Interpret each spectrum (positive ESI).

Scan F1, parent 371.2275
354.1203 94
353.1234 156
336.1125 113
335.1138 134
325.1290 77
317.1026 113
307.1179 189
293.1017 84
289.1075 197
279.1222 86
271.0970 112
261.1115 132
247.0964 143
245.1171 90
243.1018 129
233.0796 81
229.0862 86
219.1018 107
217.1222 77
217.0862 70
215.1075 91
205.0856 76
203.1066 79 C13H15O2+ (loss of C3H20O7)
201.0912 92 C13H13O2+ (loss of C3H22O7)
199.1123 79 C14H15O+ (loss of C2H20O8)
191.1070 76 C12H15O2+ (loss of C4H20O7)
189.0910 105 C12H13O2+ (loss of C4H22O7)
187.1116 72 C13H15O+ (loss of C3H20O8)
177.1123 120 C8H17O4+ (loss of C8H18O5)
175.0750 75 C11H11O2+ (loss of C5H24O7)
173.0966 92 C12H13O+ (loss of C4H22O8)
161.0958 91 C11H13O+
157.1013 75 C12H13+
133.0860 553 C6H13O3+
89.0598 999 C4H9O2+
87.0442 68 C4H7O2+
Assignment: Tentatively Octaethylene glycol, OCCOCCOCCOCCOCCOCCOCCOCCO (C16H34O9, [M+H]+). Elutes at 3.6 min.
Candidates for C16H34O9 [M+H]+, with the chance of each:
  Octaethylene glycol, OCCOCCOCCOCCOCCOCCOCCOCCO: 0.62
  not listed: 0.38

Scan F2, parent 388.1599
371.2278 246
371.1333 12
353.1246 26
335.1139 19
327.2015 29
325.1299 14
317.1031 10
307.1191 20
289.1077 13
283.1754 32
239.1490 14
221.1382 26
177.1122 201 C8H17O4+
133.0860 662 C6H13O3+
131.0703 14
107.0703 24
89.0598 999 C4H9O2+
87.0441 37
Assignment: C17H26NO9+; most likely C17H22O9 as [M+NH4]+. No structure assigned. Elutes at 3.6 min.

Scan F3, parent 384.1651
384.1642 708 C18H26NO8+ (precursor)
367.1421 659
367.0956 329
366.1558 440 C18H24NO7+ (loss of H2O)
366.1150 848
349.1293 999 C18H21O7+ (loss of H2O + NH3)
349.0916 358
348.1469 217
348.1098 358
338.1264 353
331.1543 224
331.1183 538 C18H19O6+ (loss of 2 H2O + NH3)
331.0818 263
324.1094 183
321.1353 338
321.0974 277 C16H17O7+ (loss of C2H9NO)
320.1163 469
313.1078 213 C18H17O5+ (loss of H9NO3)
306.1006 182
303.1231 604 C17H19O5+ (loss of CH7NO3)
303.0864 241 C16H15O6+ (loss of C2H11NO2)
302.1068 263
285.1127 455 C17H17O4+ (loss of CH9NO4)
275.1280 180 C16H19O4+ (loss of C2H7NO4)
275.0915 210 C15H15O5+ (loss of C3H11NO3)
274.1128 282
261.1132 207 C15H17O4+ (loss of C3H9NO4)
259.1324 215 C16H19O3+ (loss of C2H7NO5)
257.1174 338 C16H17O3+ (loss of C2H9NO5)
243.1010 223 C15H15O3+ (loss of C3H11NO5)
241.1224 176 C16H17O2+ (loss of C2H9NO6)
231.1026 188 C14H15O3+ (loss of C4H11NO5)
229.1227 182 C15H17O2+ (loss of C3H9NO6)
215.1063 271 C14H15O2+ (loss of C4H11NO6)
213.0917 187
173.0962 176 C12H13O+
Assignment: Composition C18H26NO8+; not identified further. This scan alone may not settle the call. Elutes at 3.6 min.

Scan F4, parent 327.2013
327.2001 375 C14H31O8+ (precursor)
310.1310 118
309.1442 82
309.1008 85
291.1205 60
291.0889 61
282.1335 50
281.0990 87
264.1230 68
263.1281 49
263.0898 96
245.1172 47
245.0805 70
235.0958 76
219.1013 47
217.1222 40
217.0866 81
203.1073 51
203.0699 37
201.0903 43
193.0866 40
191.1073 53
189.0908 76
177.1124 111 C8H17O4+ (loss of C6H14O4)
177.0905 46 C11H13O2+ (loss of C3H18O6)
175.1110 41 C12H15O+ (loss of C2H16O7)
175.0751 58 C11H11O2+ (loss of C3H20O6)
173.0963 48 C12H13O+ (loss of C2H18O7)
161.0960 47 C11H13O+ (loss of C3H18O7)
147.0802 46 C10H11O+ (loss of C4H20O7)
145.1014 39
133.0860 563 C6H13O3+ (loss of C8H18O5)
119.0856 38
109.0648 37
107.0702 38
89.0598 999 C4H9O2+
Assignment: Tentatively heptaethylene glycol, OCCOCCOCCOCCOCCOCCOCCO or a related isomer (C14H30O8, [M+H]+). Elutes at 3.3 min.
Candidates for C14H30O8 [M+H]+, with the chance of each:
  heptaethylene glycol, OCCOCCOCCOCCOCCOCCOCCO: 0.14
  not listed: 0.86

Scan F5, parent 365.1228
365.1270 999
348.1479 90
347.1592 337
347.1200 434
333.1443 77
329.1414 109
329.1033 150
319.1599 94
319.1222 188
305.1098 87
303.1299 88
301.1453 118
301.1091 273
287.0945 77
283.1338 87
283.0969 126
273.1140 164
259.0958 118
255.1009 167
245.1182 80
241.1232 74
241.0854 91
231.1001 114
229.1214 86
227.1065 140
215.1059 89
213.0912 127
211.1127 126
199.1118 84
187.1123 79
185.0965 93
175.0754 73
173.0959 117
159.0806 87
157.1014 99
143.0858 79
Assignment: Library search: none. Formula: undetermined. Fragments with one fitting formula: 157.1014 C12H13+, 143.0858 C11H11+. Elutes at 3.4 min.

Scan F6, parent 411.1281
411.1283 999 C19H23O10+ (precursor)
394.1553 250
393.1639 522
393.1144 664
375.1516 521
375.1024 530
365.1222 377 C18H21O8+ (loss of CH2O2)
357.1324 325
347.1518 423
347.1134 636 C18H19O7+ (loss of CH2O2 + H2O)
333.0980 271 C17H17O7+ (loss of C2H6O3)
329.1392 465
329.1022 548 C18H17O6+ (loss of CH6O4)
319.1179 402 C17H19O6+ (loss of C2H4O4)
311.1276 289
305.1032 275 C16H17O6+ (loss of C3H6O4)
301.1440 350
301.1077 498 C17H17O5+ (loss of C2H6O5)
287.1248 332
287.0943 309
285.1126 338 C17H17O4+ (loss of C2H6O6)
283.1295 268
283.1019 257
273.1125 380 C16H17O4+ (loss of C3H6O6)
269.1172 298 C17H17O3+ (loss of C2H6O7)
259.0966 345 C15H15O4+ (loss of C4H8O6)
255.1019 300 C16H15O3+ (loss of C3H8O7)
241.1227 290 C16H17O2+ (loss of C3H6O8)
239.1072 255 C16H15O2+ (loss of C3H8O8)
231.1015 278 C14H15O3+ (loss of C5H8O7)
227.1072 330 C15H15O2+ (loss of C4H8O8)
215.1066 306 C14H15O2+ (loss of C5H8O8)
213.0912 282 C14H13O2+ (loss of C5H10O8)
211.1121 289 C15H15O+
197.0959 250 C14H13O+
173.0962 284 C12H13O+
Assignment: C19H23O10+; most likely C19H22O10 as [M+H]+. No structure assigned. Elutes at 3.7 min.

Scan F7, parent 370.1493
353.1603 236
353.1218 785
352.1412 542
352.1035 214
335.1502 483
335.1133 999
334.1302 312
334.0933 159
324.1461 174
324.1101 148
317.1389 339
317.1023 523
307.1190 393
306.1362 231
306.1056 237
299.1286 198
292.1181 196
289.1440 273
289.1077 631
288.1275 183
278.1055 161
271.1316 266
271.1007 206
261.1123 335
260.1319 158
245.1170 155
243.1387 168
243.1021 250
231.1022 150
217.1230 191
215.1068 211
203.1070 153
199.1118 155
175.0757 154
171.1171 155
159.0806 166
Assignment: Composition C17H24NO8+; not identified further. Elutes at 3.7 min.

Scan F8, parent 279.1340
279.1344 999 C14H19N2O4+ (precursor)
262.1074 200 C14H16NO4+ (loss of NH3)
261.1597 47
261.1235 273 C14H17N2O3+ (loss of H2O)
251.1402 42
247.1082 185 C13H15N2O3+ (loss of CH4O)
244.0974 67 C14H14NO3+ (loss of H2O + NH3)
235.1088 68 C12H15N2O3+ (loss of C2H4O)
234.1129 130 C13H16NO3+ (loss of CH3NO)
233.1321 122
219.0571 515
216.1023 166 C13H14NO2+ (loss of CH5NO2)
215.1049 55
205.0865 47 C12H13O3+ (loss of C2H6N2O)
203.1181 45 C12H15N2O+ (loss of C2H4O3)
191.1064 48 C12H15O2+ (loss of C2H4N2O2)
190.1230 61 C12H16NO+ (loss of C2H3NO3)
189.0910 47 C12H13O2+ (loss of C2H6N2O2)
188.1073 174 C12H14NO+ (loss of C2H5NO3)
187.1111 74 C13H15O+ (loss of CH4N2O3)
187.0752 42 C12H11O2+ (loss of C2H8N2O2)
176.0945 59 C10H12N2O+•
173.1324 61 C13H17+ (loss of CH2N2O4)
173.0964 120 C12H13O+ (loss of C2H6N2O3)
161.0961 60 C11H13O+ (loss of C3H6N2O3)
159.1170 55 C12H15+ (loss of C2H4N2O4)
159.0805 75 C11H11O+ (loss of C3H8N2O3)
149.0235 73 C8H5O3+ (loss of C6H14N2O)
147.0917 566 C9H11N2+ (loss of C5H8O4)
145.1013 95 C11H13+ (loss of C3H6N2O4)
143.0853 43 C11H11+ (loss of C3H8N2O4)
131.0856 42 C10H11+ (loss of C4H8N2O4)
124.0760 81 C7H10NO+ (loss of C7H9NO3)
119.0859 56 C9H11+ (loss of C5H8N2O4)
110.0602 42 C6H8NO+ (loss of C8H11NO3)
105.0701 57 C8H9+ (loss of C6H10N2O4)
Assignment: C14H19N2O4+; most likely C14H18N2O4 as [M+H]+. No structure assigned. Elutes at 3.3 min.
Candidates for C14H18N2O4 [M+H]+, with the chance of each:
  alpha-ribazole, Cc1cc2ncn(C3OC(CO)C(O)C3O)c2cc1C: 0.12
  not listed: 0.88

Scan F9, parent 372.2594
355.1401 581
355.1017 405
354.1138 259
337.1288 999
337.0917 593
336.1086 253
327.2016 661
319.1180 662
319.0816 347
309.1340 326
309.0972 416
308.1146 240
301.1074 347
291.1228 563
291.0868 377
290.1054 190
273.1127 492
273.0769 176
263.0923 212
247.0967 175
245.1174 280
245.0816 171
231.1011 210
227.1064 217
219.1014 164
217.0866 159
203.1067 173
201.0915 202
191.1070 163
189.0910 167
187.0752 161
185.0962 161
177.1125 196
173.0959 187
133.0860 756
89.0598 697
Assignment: C16H38NO8+; most likely C16H34O8 as [M+NH4]+. No structure assigned. Much of the strong signal is not assigned to this ion. Elutes at 3.3 min.

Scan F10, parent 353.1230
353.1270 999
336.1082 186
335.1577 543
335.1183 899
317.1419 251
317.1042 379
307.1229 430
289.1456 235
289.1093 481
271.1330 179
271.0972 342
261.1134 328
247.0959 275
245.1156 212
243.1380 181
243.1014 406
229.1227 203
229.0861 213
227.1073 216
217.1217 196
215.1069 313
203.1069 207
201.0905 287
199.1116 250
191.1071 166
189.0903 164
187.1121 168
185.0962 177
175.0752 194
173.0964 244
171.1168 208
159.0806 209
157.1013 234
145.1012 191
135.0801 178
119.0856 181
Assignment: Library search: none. Formula: undetermined. Fragments with one fitting formula: 157.1013 C12H13+, 145.1012 C11H13+, 135.0801 C9H11O+, 119.0856 C9H11+. Elutes at 3.5 min.

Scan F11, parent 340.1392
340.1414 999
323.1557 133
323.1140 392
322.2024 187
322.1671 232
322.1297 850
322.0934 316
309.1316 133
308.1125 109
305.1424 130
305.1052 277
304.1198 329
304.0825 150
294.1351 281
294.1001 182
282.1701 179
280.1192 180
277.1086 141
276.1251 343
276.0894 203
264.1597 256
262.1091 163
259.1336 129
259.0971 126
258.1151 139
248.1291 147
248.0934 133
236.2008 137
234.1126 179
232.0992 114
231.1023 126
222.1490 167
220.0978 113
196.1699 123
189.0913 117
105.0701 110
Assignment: Composition C16H22NO7+; not identified further. Elutes at 3.4 min.

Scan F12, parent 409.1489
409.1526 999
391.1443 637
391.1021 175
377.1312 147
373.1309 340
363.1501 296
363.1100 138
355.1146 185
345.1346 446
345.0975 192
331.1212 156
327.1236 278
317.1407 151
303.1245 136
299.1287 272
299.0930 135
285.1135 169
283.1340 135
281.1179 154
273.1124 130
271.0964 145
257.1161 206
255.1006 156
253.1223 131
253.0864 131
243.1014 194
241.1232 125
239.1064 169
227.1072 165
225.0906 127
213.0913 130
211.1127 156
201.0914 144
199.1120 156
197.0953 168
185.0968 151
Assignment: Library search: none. Formula: undetermined. Elutes at 3.7 min.

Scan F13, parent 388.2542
371.2278 231 C16H35O9+ (loss of NH3)
371.1341 41
353.1597 19
353.1230 99
353.0856 21
344.2242 25
335.1494 20
335.1125 68
327.2010 27
325.1281 43
325.0914 17
317.1388 20
317.1021 25
311.1122 19
307.1172 64
307.0812 18
293.1017 26
289.1068 52
283.1753 34
279.1226 23
275.0915 18
271.0966 20
261.1121 36
247.0965 25
245.1171 18
243.1020 18
233.1166 17
221.1382 19
215.1061 19
205.0858 18
199.1122 20
177.1122 190 C8H17O4+
133.0860 676 C6H13O3+
107.0702 24
89.0598 999 C4H9O2+
87.0442 42 C4H7O2+
Assignment: Tentatively Octaethylene glycol, OCCOCCOCCOCCOCCOCCOCCOCCO (C16H34O9, [M+NH4]+). Class: Organooxygen compounds. Elutes at 3.6 min.
Candidates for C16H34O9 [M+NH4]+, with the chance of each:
  Octaethylene glycol, OCCOCCOCCOCCOCCOCCOCCOCCO: 0.61
  not listed: 0.39

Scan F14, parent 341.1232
341.1234 693 C16H21O8+ (precursor)
324.1442 356
324.1068 367
323.1588 301
323.1173 999
306.0982 358
305.1033 740 C16H17O6+ (loss of 2 H2O)
295.1202 456
287.0918 322 C16H15O5+ (loss of 3 H2O)
277.1078 942 C15H17O5+ (loss of CH2O2 + H2O)
263.0931 310
259.1314 281
259.0971 781 C15H15O4+ (loss of CH6O4)
249.1108 419
235.0952 364
233.1160 348
231.1018 817 C14H15O3+ (loss of C2H6O5)
217.1221 271 C14H17O2+ (loss of C2H4O6)
217.0862 562 C13H13O3+ (loss of C3H8O5)
215.1069 321 C14H15O2+ (loss of C2H6O6)
203.1063 491 C13H15O2+ (loss of C3H6O6)
193.0855 294 C11H13O3+ (loss of C5H8O5)
191.1062 287 C12H15O2+ (loss of C4H6O6)
189.0911 544 C12H13O2+ (loss of C4H8O6)
187.1116 300 C13H15O+ (loss of C3H6O7)
177.0909 264 C11H13O2+ (loss of C5H8O6)
175.1114 310 C12H15O+ (loss of C4H6O7)
175.0751 390 C11H11O2+ (loss of C5H10O6)
173.0958 355 C12H13O+ (loss of C4H8O7)
161.0964 405 C11H13O+ (loss of C5H8O7)
159.1174 293 C12H15+ (loss of C4H6O8)
159.0802 303 C11H11O+ (loss of C5H10O7)
157.1010 290 C12H13+ (loss of C4H8O8)
147.0805 317 C10H11O+ (loss of C6H10O7)
145.1011 271 C11H13+ (loss of C5H8O8)
119.0857 267 C9H11+
Assignment: C16H21O8+; most likely C16H20O8 as [M+H]+. No structure assigned. Elutes at 3.5 min.

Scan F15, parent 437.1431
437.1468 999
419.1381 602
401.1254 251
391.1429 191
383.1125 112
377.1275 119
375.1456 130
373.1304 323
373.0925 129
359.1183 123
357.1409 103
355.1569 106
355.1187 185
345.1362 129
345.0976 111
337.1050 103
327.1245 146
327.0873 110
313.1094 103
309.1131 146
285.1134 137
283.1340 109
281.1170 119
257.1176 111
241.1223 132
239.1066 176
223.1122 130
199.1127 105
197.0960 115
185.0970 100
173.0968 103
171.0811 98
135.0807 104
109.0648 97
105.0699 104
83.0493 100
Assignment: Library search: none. Formula: undetermined. Losses from the precursor: 3 H2O to 383.1125. Fragments with one fitting formula: 135.0807 C9H11O+, 109.0648 C7H9O+, 105.0699 C8H9+, 83.0493 C5H7O+. Elutes at 3.4 min.

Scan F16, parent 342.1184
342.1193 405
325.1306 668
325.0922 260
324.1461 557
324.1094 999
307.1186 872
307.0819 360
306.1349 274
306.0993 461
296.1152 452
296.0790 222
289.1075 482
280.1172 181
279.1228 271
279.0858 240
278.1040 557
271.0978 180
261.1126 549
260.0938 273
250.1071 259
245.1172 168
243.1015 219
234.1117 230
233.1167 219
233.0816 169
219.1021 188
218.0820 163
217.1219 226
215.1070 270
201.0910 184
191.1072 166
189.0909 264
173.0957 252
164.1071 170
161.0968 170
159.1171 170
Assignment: C15H20NO8+; most likely C15H19NO8 as [M+H]+. No structure assigned. Elutes at 3.3 min.

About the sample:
Source given for the study: environmental samples
Acquired on: Q Exactive
Preparation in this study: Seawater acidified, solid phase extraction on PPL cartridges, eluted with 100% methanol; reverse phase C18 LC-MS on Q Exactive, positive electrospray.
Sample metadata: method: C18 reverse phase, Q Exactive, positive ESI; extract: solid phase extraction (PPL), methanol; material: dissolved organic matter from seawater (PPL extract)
Dataset: Lab ETNP 2017 and 2018
